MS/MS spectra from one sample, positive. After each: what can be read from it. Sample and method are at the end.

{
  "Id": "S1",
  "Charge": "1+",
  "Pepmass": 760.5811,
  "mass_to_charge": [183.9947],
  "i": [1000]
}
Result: Ion formula probably C42H83NO8P+. Retention 4100 s.

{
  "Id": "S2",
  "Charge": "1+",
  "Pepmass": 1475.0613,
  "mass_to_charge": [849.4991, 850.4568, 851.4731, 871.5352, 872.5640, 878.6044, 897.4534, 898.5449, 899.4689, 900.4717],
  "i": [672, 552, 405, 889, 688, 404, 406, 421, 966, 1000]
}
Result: Ion formula probably C81H154NO17P2+. A better scan would help confirm this. Some main peaks are unassigned, so the spectrum may be mixed. Retention 4102 s.

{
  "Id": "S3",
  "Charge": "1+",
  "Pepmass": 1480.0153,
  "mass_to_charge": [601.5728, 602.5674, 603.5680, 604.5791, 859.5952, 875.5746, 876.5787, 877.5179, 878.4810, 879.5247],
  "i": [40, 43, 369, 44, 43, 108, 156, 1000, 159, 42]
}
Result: Ion formula probably C81H150NaO17P2+. A better scan would help confirm this. Some main peaks are unassigned, so the spectrum may be mixed. Retention 4094 s.

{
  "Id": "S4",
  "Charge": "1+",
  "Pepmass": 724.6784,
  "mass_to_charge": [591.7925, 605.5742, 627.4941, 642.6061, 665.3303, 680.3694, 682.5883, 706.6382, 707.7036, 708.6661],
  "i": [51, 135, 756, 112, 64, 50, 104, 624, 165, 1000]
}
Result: Ion formula probably C45H90NO5+. A better scan would help confirm this. Retention 4099 s.

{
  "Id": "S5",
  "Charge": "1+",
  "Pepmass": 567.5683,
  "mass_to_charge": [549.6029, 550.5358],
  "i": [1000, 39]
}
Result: Ion formula probably C37H75O3+. A better scan would help confirm this. Some main peaks are unassigned, so the spectrum may be mixed. Retention 4097 s.

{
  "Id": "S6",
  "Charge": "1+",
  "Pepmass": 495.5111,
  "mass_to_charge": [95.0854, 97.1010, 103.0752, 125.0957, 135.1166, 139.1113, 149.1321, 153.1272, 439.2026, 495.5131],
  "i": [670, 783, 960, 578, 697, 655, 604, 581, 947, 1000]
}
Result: Ion formula probably C33H67O2+. Retention 4097 s.
Assigned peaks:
m/z 95.0854 C7H11+
m/z 97.1010 C7H13+
m/z 103.0752 C5H11O2+
m/z 125.0957 C8H13O+
m/z 135.1166 C10H15+
m/z 139.1113 C9H15O+
m/z 149.1321 C11H17+
m/z 153.1272 C10H17O+
m/z 495.5131 C33H67O2+ precursor

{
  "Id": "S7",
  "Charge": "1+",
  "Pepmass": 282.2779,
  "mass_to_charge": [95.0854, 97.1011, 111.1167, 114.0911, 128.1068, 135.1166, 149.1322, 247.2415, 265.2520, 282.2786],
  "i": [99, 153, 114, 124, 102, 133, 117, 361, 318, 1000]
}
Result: A weak lead: FA 18:1 amide, C18H35NO, [M+H]+. Retention 4101 s.
Assigned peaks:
m/z 95.0854 C7H11+
m/z 97.1011 C7H13+
m/z 111.1167 C8H15+
m/z 114.0911 C6H12NO+
m/z 128.1068 C7H14NO+
m/z 135.1166 C10H15+
m/z 149.1322 C11H17+
m/z 247.2415 C18H31+ loss of H2O + NH3
m/z 265.2520 C18H33O+ loss of NH3
m/z 282.2786 C18H36NO+ precursor

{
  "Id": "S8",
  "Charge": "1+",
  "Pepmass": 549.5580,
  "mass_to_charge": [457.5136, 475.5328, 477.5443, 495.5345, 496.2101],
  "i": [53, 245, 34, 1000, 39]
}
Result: Reads as inorganic or metal-containing ion. Retention 4097 s.

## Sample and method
Sample origin: Mus musculus
MS platform: LTQ Orbitrap Velos
Sample metadata: treatment: wild-type West Nile virus; extract: MPLEx chloroform/methanol, lipid phase; method: LC-MS/MS lipidomics, positive mode, C18 150 mm; time: 1 days; strain: C57BL/6J; material: brain cortex
Title: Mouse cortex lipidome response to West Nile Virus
Keywords: omics, lipidomics, WNV
